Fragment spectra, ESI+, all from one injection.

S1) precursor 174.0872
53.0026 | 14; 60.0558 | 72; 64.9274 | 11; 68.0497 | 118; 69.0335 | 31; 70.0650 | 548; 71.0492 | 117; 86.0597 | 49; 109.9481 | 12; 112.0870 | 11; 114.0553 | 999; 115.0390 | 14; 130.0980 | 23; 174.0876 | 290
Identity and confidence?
By mass alone: 114.0553 C5H8NO2+, 71.0492 C4H7O+, 70.0650 C4H8N+, 68.0497 C4H6N+. Possible markers: 70.0650 (proline immonium). RT = 12.3 min

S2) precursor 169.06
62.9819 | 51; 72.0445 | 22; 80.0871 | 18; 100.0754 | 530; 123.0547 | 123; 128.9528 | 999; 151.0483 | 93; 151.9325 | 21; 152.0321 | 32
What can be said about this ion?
By mass alone: 100.0754 C5H10NO+. RT = 12.3 min

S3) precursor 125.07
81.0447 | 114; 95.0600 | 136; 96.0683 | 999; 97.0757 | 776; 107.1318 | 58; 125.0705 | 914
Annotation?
By mass alone: 97.0757 C5H9N2+, 95.0600 C5H7N2+, 81.0447 C4H5N2+. RT = 12.3 min

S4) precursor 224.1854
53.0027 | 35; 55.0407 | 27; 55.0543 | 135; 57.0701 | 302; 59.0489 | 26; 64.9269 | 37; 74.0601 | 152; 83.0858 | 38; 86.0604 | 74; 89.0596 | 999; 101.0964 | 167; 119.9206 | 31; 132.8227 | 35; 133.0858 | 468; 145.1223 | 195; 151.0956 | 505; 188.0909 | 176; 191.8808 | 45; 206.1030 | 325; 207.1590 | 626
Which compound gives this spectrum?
Not annotated. RT = 12.3 min

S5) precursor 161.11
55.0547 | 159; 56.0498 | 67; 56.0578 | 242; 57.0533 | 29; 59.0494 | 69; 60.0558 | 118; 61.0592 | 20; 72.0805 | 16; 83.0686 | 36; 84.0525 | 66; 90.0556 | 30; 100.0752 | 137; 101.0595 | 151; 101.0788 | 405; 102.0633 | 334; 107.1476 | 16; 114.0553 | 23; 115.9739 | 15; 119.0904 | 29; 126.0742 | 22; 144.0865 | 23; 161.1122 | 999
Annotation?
By mass alone: 56.0498 C3H6N+, 55.0547 C4H7+. RT = 12.3 min

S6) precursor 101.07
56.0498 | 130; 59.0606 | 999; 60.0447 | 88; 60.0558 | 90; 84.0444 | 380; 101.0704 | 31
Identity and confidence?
By mass alone: 84.0444 C4H6NO+, 60.0447 C2H6NO+, 59.0606 C2H7N2+, 56.0498 C3H6N+. Possible markers: 84.0444 (glutamate or glutamine fragment). RT = 12.3 min

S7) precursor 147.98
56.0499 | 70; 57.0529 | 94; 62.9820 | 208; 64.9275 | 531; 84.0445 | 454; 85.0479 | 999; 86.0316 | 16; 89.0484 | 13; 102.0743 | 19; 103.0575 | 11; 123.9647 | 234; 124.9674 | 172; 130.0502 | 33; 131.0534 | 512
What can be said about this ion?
Unknown. RT = 12.3 min

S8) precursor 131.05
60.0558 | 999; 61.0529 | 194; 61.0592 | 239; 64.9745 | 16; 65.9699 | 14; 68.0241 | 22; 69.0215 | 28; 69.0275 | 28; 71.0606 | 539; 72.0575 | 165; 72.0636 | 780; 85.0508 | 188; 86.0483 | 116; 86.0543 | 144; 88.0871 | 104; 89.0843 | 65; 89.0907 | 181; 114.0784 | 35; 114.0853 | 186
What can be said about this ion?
By mass alone: 71.0606 C3H7N2+. RT = 12.3 min

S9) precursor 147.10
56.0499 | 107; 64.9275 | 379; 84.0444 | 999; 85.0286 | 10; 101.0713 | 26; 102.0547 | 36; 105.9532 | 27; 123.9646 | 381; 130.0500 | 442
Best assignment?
No confident match or formula. RT = 12.3 min

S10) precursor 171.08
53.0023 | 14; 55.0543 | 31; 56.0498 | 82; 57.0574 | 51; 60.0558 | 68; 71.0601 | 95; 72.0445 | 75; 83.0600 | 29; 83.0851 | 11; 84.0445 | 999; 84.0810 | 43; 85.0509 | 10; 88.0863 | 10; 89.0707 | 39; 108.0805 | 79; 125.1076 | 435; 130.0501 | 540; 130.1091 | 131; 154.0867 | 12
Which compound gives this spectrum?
By mass alone: 108.0805 C7H10N+. RT = 12.3 min

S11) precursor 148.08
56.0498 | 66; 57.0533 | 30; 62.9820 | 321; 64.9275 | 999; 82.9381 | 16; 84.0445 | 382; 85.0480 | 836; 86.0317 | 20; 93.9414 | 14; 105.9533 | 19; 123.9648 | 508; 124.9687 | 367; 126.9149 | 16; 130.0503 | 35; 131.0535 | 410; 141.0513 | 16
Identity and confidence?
Tentative composition C5H11N2O3+. What was isolated is the M+1 isotope of that ion. RT = 12.2 min

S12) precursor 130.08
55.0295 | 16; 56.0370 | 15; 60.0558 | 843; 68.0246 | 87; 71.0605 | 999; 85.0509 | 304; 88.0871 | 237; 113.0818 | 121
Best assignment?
Not annotated. RT = 12.3 min

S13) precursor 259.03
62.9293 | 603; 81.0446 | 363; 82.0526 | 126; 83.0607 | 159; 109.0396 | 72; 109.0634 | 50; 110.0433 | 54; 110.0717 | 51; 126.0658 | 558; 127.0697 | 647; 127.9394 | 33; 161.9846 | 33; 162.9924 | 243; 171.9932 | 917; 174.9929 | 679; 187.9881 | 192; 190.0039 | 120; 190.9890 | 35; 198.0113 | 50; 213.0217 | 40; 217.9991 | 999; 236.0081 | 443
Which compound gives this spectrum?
Unassigned. RT = 12.3 min

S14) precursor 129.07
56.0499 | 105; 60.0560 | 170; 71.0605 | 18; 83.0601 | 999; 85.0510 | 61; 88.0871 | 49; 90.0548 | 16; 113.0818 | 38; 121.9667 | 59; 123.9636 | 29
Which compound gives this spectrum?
Not annotated. RT = 12.3 min

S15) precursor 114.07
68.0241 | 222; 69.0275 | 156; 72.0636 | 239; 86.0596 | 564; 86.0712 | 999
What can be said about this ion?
Unassigned. RT = 12.3 min

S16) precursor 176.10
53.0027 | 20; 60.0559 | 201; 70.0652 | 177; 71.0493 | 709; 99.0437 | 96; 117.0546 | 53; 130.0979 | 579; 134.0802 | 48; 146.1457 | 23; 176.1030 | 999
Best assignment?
Not annotated. RT = 12.3 min

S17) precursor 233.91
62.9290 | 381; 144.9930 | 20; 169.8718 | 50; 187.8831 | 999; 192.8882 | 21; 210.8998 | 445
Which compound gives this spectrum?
Likely inorganic or metal-containing ion. Estimated probability 0.80. RT = 12.3 min

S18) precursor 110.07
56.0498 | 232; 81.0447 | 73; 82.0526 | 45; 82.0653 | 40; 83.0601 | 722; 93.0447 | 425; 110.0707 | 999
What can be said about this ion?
By mass alone: 93.0447 C5H5N2+, 83.0601 C4H7N2+, 82.0653 C5H8N+, 81.0447 C4H5N2+, 56.0498 C3H6N+. RT = 12.3 min

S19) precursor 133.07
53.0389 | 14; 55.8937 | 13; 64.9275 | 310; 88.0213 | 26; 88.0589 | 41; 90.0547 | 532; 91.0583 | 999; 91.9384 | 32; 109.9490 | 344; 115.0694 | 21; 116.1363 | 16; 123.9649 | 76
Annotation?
By mass alone: 90.0547 C3H8NO2+. RT = 12.3 min

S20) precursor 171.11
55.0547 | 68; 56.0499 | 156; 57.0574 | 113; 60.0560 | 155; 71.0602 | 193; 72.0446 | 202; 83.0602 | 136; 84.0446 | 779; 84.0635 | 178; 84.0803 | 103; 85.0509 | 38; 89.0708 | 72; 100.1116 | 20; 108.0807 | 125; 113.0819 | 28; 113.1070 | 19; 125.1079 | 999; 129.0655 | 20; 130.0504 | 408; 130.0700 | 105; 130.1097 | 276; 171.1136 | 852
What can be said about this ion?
By mass alone: 89.0708 C3H9N2O+. RT = 12.2 min

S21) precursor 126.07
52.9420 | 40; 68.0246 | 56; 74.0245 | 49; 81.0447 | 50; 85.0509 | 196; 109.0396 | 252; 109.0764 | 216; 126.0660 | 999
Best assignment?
No annotation. RT = 12.3 min

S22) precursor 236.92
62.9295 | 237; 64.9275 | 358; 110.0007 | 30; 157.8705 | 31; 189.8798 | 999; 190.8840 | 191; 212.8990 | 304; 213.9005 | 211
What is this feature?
Likely inorganic or metal-containing ion. Estimated probability 0.80. RT = 12.2 min

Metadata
Species: Homo sapiens
Instrument: Q Exactive
Preparation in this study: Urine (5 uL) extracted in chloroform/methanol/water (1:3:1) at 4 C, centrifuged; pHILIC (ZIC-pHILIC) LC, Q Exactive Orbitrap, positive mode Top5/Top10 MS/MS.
Sample: method: pHILIC, Q Exactive, positive mode MS/MS; smoking: NonSmoker; material: urine; extract: chloroform/methanol/water (1:3:1); clinical group: resistant hypertension patients
Title: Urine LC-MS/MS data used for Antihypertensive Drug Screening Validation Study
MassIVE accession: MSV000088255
